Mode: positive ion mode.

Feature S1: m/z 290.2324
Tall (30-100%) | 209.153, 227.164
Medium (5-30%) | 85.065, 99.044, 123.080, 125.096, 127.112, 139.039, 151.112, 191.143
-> C15H32NO4+; most likely C15H28O4 as [M+NH4]+. No structure assigned. Confidence 0.70. It comes off at 167 s.
Annotated peaks: 227.164: C13H23O3+ loss of C2H9NO | 209.153: C13H21O2+ loss of C2H11NO2 | 191.143: C13H19O+ loss of C2H13NO3 | 151.112: C10H15O+ loss of C5H17NO3 | 127.112: C8H15O+ loss of C7H17NO3 | 125.096: C8H13O+ loss of C7H19NO3 | 123.080: C8H11O+ loss of C7H21NO3 | 99.044: C5H7O2+ loss of C10H25NO2 | 85.065: C5H9O+

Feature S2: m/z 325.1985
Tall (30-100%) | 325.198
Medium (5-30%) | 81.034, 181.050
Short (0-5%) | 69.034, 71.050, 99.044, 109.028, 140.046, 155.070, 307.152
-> Tentative composition C16H30NaO5+. A better scan would help confirm this. It comes off at 167 s.

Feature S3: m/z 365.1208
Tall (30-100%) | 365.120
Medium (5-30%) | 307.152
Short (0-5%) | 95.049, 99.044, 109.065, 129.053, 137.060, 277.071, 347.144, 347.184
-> Tentative composition C16H22NaO8+. Confidence 0.57. It comes off at 169 s.
Annotated peaks: 365.120: C16H22NaO8+ (precursor) | 277.071: C14H13O6+ loss of C2H9NaO2 | 137.060: C8H9O2+ | 129.053: C4H10NaO3+ | 109.065: C7H9O+ | 99.044: C5H7O2+ | 95.049: C6H7O+

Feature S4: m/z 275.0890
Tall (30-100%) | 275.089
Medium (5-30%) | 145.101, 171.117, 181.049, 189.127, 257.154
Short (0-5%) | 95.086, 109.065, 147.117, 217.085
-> Tentative composition C13H16NaO5+. Confidence 0.59. It comes off at 169 s.
Annotated peaks: 275.089: C13H16NaO5+ (precursor) | 217.085: C11H14NaO3+ loss of C2H2O2 | 181.049: C9H9O4+ loss of C4H7NaO | 147.117: C11H15+ loss of C2HNaO5 | 145.101: C11H13+ loss of C2H3NaO5 | 109.065: C7H9O+ loss of C6H7NaO4 | 95.086: C7H11+ loss of C6H5NaO5

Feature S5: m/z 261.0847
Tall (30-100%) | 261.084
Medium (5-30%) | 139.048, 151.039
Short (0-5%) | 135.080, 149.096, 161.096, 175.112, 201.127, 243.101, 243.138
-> Tentatively Felbamate, NC(=O)OCC(COC(N)=O)c1ccccc1 (C11H14N2O4, [M+Na]+). A better scan would help confirm this. Confidence 0.52. It comes off at 170 s.
Annotated peaks: 261.084: C11H14N2NaO4+ (precursor) | 151.039: C8H7O3+ loss of C3H7N2NaO | 149.096: C10H13O+ loss of CHN2NaO3 | 139.048: C4H8N2NaO2+ loss of C7H6O2 | 135.080: C9H11O+ loss of C2H3N2NaO3
Ranked candidates for C11H14N2O4 [M+Na]+: Felbamate, NC(=O)OCC(COC(N)=O)c1ccccc1 (0.52) | other (0.48)

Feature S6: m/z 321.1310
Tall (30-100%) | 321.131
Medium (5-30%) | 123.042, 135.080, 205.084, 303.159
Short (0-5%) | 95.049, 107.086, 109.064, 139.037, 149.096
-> C15H22NaO6+; most likely C15H22O6 as [M+Na]+. No structure assigned. Confidence 0.88. It comes off at 171 s.
Annotated peaks: 321.131: C15H22NaO6+ (precursor) | 205.084: C10H14NaO3+ loss of C5H8O3 | 149.096: C10H13O+ loss of C5H9NaO5 | 139.037: C5H8NaO3+ loss of C10H14O3 | 135.080: C9H11O+ loss of C6H11NaO5 | 123.042: C5H8NaO2+ loss of C10H14O4 | 109.064: C7H9O+ | 107.086: C8H11+ | 95.049: C6H7O+

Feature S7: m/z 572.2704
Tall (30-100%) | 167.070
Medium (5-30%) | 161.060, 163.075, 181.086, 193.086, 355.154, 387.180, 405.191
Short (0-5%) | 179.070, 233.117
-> Tentatively Ssioriside, COc1cc(CC(CO)C(COC2OCC(O)C(O)C2O)Cc2cc(OC)c(O)c(OC)c2)cc(OC)c1O or a related isomer (C27H38O12, [M+NH4]+). Likely class: Lignan glycosides. Confidence 0.69. It comes off at 171 s.
Annotated peaks: 405.191: C22H29O7+ loss of C5H13NO5 | 233.117: C14H17O3+ | 193.086: C11H13O3+ | 181.086: C10H13O3+ | 179.070: C10H11O3+ | 167.070: C9H11O3+ | 163.075: C10H11O2+ | 161.060: C10H9O2+
Ranked candidates for C27H38O12 [M+NH4]+: Ssioriside, COc1cc(CC(CO)C(COC2OCC(O)C(O)C2O)Cc2cc(OC)c(O)c(OC)c2)cc(OC)c1O (0.69) | other (0.31)

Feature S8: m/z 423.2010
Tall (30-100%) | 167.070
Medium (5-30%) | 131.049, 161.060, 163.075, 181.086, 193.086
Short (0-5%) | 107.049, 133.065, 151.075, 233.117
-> Tentatively 5,5'-Dimethoxysecoisolariciresinol, COc1cc(CC(CO)C(CO)Cc2cc(OC)c(O)c(OC)c2)cc(OC)c1O (C22H30O8, [M+H]+). Likely class: Dibenzylbutane lignans. Confidence 0.56. It comes off at 172 s.
Annotated peaks: 193.086: C11H13O3+ | 181.086: C10H13O3+ | 167.070: C9H11O3+ | 163.075: C10H11O2+ | 161.060: C10H9O2+ | 131.049: C9H7O+ | 107.049: C7H7O+
Ranked candidates for C22H30O8 [M+H]+: 5,5'-Dimethoxysecoisolariciresinol, COc1cc(CC(CO)C(CO)Cc2cc(OC)c(O)c(OC)c2)cc(OC)c1O (0.56) | COc1cc(CC(O)C(O)CC(O)CCc2cc(OC)c(O)c(OC)c2)ccc1O (0.04) | other (0.40)

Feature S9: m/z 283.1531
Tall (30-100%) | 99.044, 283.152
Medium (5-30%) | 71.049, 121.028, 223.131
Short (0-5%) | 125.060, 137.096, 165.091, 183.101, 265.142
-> Precursor loses H2O to 265.142, C2H4O2 to 223.131. Formula candidates: C15H23O5+ (score 0.84, explains 90%). Assuming C15H23O5+: fragment formulas: 183.101 C10H15O3+, 165.091 C10H13O2+, 137.096 C9H13O+, 125.060 C7H9O2+, 121.028 C7H5O2+, 99.044 C5H7O2+, 71.049 C4H7O+. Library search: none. It comes off at 173 s.

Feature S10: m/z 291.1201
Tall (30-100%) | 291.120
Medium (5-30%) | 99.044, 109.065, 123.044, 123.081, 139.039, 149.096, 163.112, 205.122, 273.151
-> C14H20NaO5+; most likely C14H20O5 as [M+Na]+. No structure assigned. Confidence 0.87. It comes off at 173 s.
Annotated peaks: 291.120: C14H20NaO5+ (precursor) | 205.122: C13H17O2+ loss of CH3NaO3 | 163.112: C11H15O+ loss of C3H5NaO4 | 149.096: C10H13O+ loss of C4H7NaO4 | 139.039: C7H7O3+ loss of C7H13NaO2 | 123.081: C8H11O+ loss of C6H9NaO4 | 123.044: C7H7O2+ loss of C7H13NaO3 | 109.065: C7H9O+ loss of C7H11NaO4 | 99.044: C5H7O2+ loss of C9H13NaO3

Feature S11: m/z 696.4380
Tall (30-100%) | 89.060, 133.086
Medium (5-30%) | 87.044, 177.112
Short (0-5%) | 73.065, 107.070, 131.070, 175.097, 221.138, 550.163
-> Likely HO-PEG15-OH, OCCOCCOCCOCCOCCOCCOCCOCCOCCOCCOCCOCCOCCOCCOCCO (C30H62O16, [M+NH4]+). Likely class: Organooxygen compounds. Confidence 0.89. It comes off at 174 s.
Annotated peaks: 177.112: C8H17O4+ from *CCOCCOCCOCCO | 133.086: C6H13O3+ from *CCOCCOCCO | 131.070: C6H11O3+ | 89.060: C4H9O2+ from *CCOCCO | 87.044: C4H7O2+
Ranked candidates for C30H62O16 [M+NH4]+: HO-PEG15-OH, OCCOCCOCCOCCOCCOCCOCCOCCOCCOCCOCCOCCOCCOCCOCCO (0.89) | other (0.11)

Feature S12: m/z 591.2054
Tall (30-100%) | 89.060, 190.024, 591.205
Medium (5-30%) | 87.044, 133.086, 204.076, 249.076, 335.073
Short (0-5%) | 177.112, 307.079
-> Tentatively COc1cc(C(=O)OCC2OC(OCC(CO)Oc3ccc(CCCO)cc3OC)C(O)C(O)C2O)ccc1O or a related isomer (C27H36O13, [M+Na]+). Confidence 0.52. It comes off at 175 s.
Annotated peaks: 591.205: C27H36NaO13+ (precursor) | 335.073: C14H16NaO8+ | 307.079: C13H16NaO7+ | 249.076: C13H13O5+ | 204.076: C10H13NaO3+• | 190.024: C8H7NaO4+• | 177.112: C8H17O4+ | 133.086: C6H13O3+ | 89.060: C4H9O2+ | 87.044: C4H7O2+
Ranked candidates for C27H36O13 [M+Na]+: COc1cc(C(=O)OCC2OC(OCC(CO)Oc3ccc(CCCO)cc3OC)C(O)C(O)C2O)ccc1O (0.52) | other (0.48)

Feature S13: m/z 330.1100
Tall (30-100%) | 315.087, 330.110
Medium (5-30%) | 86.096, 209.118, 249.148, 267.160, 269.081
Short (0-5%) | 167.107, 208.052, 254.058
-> Likely metal adduct ion. Confidence 0.59. It comes off at 176 s.

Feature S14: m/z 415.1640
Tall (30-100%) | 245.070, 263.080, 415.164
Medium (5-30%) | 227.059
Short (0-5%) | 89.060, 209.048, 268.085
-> Formula candidates: C17H27N4O6S+ (score 0.12, explains 90%). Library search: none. It comes off at 176 s.

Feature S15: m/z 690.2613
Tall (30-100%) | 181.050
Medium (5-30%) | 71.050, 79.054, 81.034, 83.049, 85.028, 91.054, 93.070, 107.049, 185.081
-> C30H44NO17+; most likely C30H40O17 as [M+NH4]+. No structure assigned. A better scan would help confirm this. Confidence 0.80. It comes off at 177 s.
Annotated peaks: 185.081: C9H13O4+ | 181.050: C9H9O4+ | 107.049: C7H7O+ | 93.070: C7H9+ | 91.054: C7H7+ | 85.028: C4H5O2+ | 83.049: C5H7O+ | 81.034: C5H5O+ | 79.054: C6H7+ | 71.050: C4H7O+

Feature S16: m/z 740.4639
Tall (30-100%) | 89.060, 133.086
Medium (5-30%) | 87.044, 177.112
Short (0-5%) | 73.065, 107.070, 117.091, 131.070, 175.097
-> Likely HO-PEG16-OH, OCCOCCOCCOCCOCCOCCOCCOCCOCCOCCOCCOCCOCCOCCOCCOCCO (C32H66O17, [M+NH4]+). Confidence 0.84. It comes off at 177 s.
Annotated peaks: 177.112: C8H17O4+ from *CCOCCOCCOCCO | 133.086: C6H13O3+ from *CCOCCOCCO | 131.070: C6H11O3+ | 89.060: C4H9O2+ from *CCOCCO | 87.044: C4H7O2+
Ranked candidates for C32H66O17 [M+NH4]+: HO-PEG16-OH, OCCOCCOCCOCCOCCOCCOCCOCCOCCOCCOCCOCCOCCOCCOCCOCCO (0.84) | other (0.16)

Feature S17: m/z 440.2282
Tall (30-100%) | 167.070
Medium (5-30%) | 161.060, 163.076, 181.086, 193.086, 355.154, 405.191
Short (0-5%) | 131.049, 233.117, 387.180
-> Tentatively 5,5'-Dimethoxysecoisolariciresinol, COc1cc(CC(CO)C(CO)Cc2cc(OC)c(O)c(OC)c2)cc(OC)c1O (C22H30O8, [M+NH4]+). Confidence 0.54. It comes off at 177 s.
Annotated peaks: 405.191: C22H29O7+ loss of H2O + NH3 | 387.180: C22H27O6+ loss of 2 H2O + NH3 | 355.154: C21H23O5+ loss of CH11NO3 | 233.117: C14H17O3+ | 193.086: C11H13O3+ | 181.086: C10H13O3+ | 167.070: C9H11O3+ | 163.076: C10H11O2+ | 161.060: C10H9O2+ | 131.049: C9H7O+
Ranked candidates for C22H30O8 [M+NH4]+: 5,5'-Dimethoxysecoisolariciresinol, COc1cc(CC(CO)C(CO)Cc2cc(OC)c(O)c(OC)c2)cc(OC)c1O (0.54) | other (0.46)

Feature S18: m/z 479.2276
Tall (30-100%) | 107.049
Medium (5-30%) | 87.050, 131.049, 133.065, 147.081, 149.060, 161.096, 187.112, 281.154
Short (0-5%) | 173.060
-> Tentatively OCC1OC(OC(CCc2ccc(O)cc2)CC(O)CCc2ccc(O)cc2)C(O)C(O)C1O or a related isomer (C25H34O9, [M+H]+). Confidence 0.60. It comes off at 179 s.
Annotated peaks: 281.154: C19H21O2+ loss of C6H14O7 | 187.112: C13H15O+ | 173.060: C11H9O2+ | 161.096: C11H13O+ | 149.060: C9H9O2+ | 147.081: C10H11O+ | 133.065: C9H9O+ | 131.049: C9H7O+ | 107.049: C7H7O+
Ranked candidates for C25H34O9 [M+H]+: OCC1OC(OC(CCc2ccc(O)cc2)CC(O)CCc2ccc(O)cc2)C(O)C(O)C1O (0.60) | OCC1OC(OC(CCCCc2ccc(O)c(O)c2)CCc2ccc(O)cc2)C(O)C(O)C1O (0.05) | other (0.35)

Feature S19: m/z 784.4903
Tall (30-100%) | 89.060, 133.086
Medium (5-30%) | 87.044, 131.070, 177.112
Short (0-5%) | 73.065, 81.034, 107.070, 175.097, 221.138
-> Likely HO-PEG17-OH, OCCOCCOCCOCCOCCOCCOCCOCCOCCOCCOCCOCCOCCOCCOCCOCCOCCO (C34H70O18, [M+NH4]+). Likely class: Organooxygen compounds. Confidence 0.87. It comes off at 180 s.
Annotated peaks: 177.112: C8H17O4+ from *CCOCCOCCOCCO | 133.086: C6H13O3+ from *CCOCCOCCO | 131.070: C6H11O3+ | 89.060: C4H9O2+ from *CCOCCO | 87.044: C4H7O2+ | 73.065: C4H9O+
Ranked candidates for C34H70O18 [M+NH4]+: HO-PEG17-OH, OCCOCCOCCOCCOCCOCCOCCOCCOCCOCCOCCOCCOCCOCCOCCOCCOCCO (0.87) | other (0.13)

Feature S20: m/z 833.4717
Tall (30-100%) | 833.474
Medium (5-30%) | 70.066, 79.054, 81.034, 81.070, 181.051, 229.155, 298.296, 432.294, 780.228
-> Low-mass fragments fit 81.070 C6H9+, 81.034 C5H5O+, 79.054 C6H7+, 70.066 C4H8N+. Commonly read as 70.066 (proline immonium), though other structures fit. Formula: undetermined. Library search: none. It comes off at 183 s.

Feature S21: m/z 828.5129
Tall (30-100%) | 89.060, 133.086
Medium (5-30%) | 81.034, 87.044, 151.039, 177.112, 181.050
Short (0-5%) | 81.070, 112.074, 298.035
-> Tentatively OCCOCCOCCOCCOCCOCCOCCOCCOCCOCCOCCOCCOCCOCCOCCOCCOCCOCCO (C36H74O19, [M+NH4]+). Likely class: Organooxygen compounds. Confidence 0.68. It comes off at 184 s.
Annotated peaks: 298.035: C15H8NO6+ | 181.050: C9H9O4+ | 177.112: C8H17O4+ | 151.039: C8H7O3+ | 133.086: C6H13O3+ | 89.060: C4H9O2+ | 87.044: C4H7O2+ | 81.034: C5H5O+
Ranked candidates for C36H74O19 [M+NH4]+: OCCOCCOCCOCCOCCOCCOCCOCCOCCOCCOCCOCCOCCOCCOCCOCCOCCOCCO (0.68) | other (0.32)

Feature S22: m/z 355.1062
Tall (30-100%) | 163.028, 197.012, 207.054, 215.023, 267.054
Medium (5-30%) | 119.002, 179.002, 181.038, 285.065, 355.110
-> Likely metal adduct ion. Confidence 0.88. It comes off at 185 s.

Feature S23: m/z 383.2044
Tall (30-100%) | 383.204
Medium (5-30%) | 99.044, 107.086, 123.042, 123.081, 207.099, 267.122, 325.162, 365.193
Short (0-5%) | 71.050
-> C18H32NaO7+; most likely C18H32O7 as [M+Na]+. No structure assigned. A better scan would help confirm this. Confidence 0.81. It comes off at 188 s.
Annotated peaks: 383.204: C18H32NaO7+ (precursor) | 365.193: C18H30NaO6+ loss of H2O | 325.162: C15H26NaO6+ loss of C3H6O | 207.099: C10H16NaO3+ loss of C8H16O4 | 123.081: C8H11O+ | 123.042: C5H8NaO2+ | 107.086: C8H11+ | 99.044: C5H7O2+ | 71.050: C4H7O+

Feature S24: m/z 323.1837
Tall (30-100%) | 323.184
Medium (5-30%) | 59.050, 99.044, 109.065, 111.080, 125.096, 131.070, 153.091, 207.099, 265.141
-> Low-mass fragments fit 131.070 C6H11O3+, 125.096 C8H13O+, 111.080 C7H11O+, 109.065 C7H9O+, 99.044 C5H7O2+, 59.050 C3H7O+. Formula candidates: C16H28NaO5+ (score 0.15, explains 88%). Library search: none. It comes off at 190 s.

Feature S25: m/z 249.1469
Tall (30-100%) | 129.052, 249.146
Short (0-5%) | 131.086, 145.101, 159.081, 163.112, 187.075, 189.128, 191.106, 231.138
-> Low-mass fragments fit 163.112 C11H15O+, 145.101 C11H13+, 131.086 C10H11+. Formula: undetermined. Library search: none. It comes off at 193 s.

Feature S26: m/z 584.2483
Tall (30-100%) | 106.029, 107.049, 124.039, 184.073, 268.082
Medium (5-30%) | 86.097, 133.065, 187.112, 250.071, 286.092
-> Formula candidates: C31H38NO10+ (score 0.66, explains 98%). Assuming C31H38NO10+: assigned ions: 286.092 C12H16NO7+, 268.082 C12H14NO6+, 250.071 C12H12NO5+, 187.112 C13H15O+, 133.065 C9H9O+, 124.039 C6H6NO2+, 107.049 C7H7O+, 106.029 C6H4NO+, 86.097 C5H12N+. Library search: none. It comes off at 195 s.

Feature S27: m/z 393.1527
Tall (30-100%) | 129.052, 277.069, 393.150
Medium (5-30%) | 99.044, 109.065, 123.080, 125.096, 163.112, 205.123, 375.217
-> C18H26NaO8+; most likely C18H26O8 as [M+Na]+. No structure assigned. Confidence 0.79. It comes off at 197 s.
Annotated peaks: 393.150: C18H26NaO8+ (precursor) | 277.069: C12H14NaO6+ loss of C6H12O2 | 205.123: C13H17O2+ loss of C5H9NaO6 | 163.112: C11H15O+ | 129.052: C4H10NaO3+ | 125.096: C8H13O+ | 123.080: C8H11O+ | 109.065: C7H9O+ | 99.044: C5H7O2+

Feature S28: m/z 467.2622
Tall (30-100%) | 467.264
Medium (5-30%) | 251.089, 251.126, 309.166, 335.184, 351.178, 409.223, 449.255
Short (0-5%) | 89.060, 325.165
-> C23H40NaO8+; most likely C23H40O8 as [M+Na]+. No structure assigned. A better scan would help confirm this. Confidence 0.76. It comes off at 199 s.
Annotated peaks: 467.264: C23H40NaO8+ (precursor) | 351.178: C17H28NaO6+ loss of C6H12O2 | 325.165: C17H25O6+ loss of C6H15NaO2 | 309.166: C15H26NaO5+ loss of C8H14O3 | 251.126: C12H20NaO4+ | 251.089: C11H16NaO5+ | 89.060: C4H9O2+

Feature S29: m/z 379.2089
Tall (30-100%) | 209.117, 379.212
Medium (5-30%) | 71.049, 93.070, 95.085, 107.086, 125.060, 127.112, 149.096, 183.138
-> Tentative composition C19H32NaO6+. This ion alone may not settle the call. Confidence 0.83. It comes off at 200 s.
Annotated peaks: 379.212: C19H32NaO6+ (precursor) | 209.117: C12H17O3+ loss of C7H15NaO3 | 183.138: C11H19O2+ loss of C8H13NaO4 | 149.096: C10H13O+ | 127.112: C8H15O+ | 125.060: C7H9O2+ | 107.086: C8H11+ | 95.085: C7H11+ | 93.070: C7H9+ | 71.049: C4H7O+

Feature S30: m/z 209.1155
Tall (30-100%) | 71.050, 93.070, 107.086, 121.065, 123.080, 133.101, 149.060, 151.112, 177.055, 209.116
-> Low-mass fragments fit 151.112 C10H15O+, 133.101 C10H13+, 123.080 C8H11O+, 121.065 C8H9O+, 107.086 C8H11+, 93.070 C7H9+, 71.050 C4H7O+. Formula: undetermined. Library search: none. It comes off at 201 s.

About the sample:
Organism or sample type: Homo sapiens
Mass spectrometer: Q Exactive
Preparation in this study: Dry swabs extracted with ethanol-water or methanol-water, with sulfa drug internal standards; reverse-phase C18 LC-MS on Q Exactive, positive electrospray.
Time: day 13
Method: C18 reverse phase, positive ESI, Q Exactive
Clinical group: Staphylococcus aureus device infection
Treatment: bacteriophage therapy with antibiotics
Material: saliva swab
Extract: methanol-water (4:1)
Dataset: Bacteriophage
Repository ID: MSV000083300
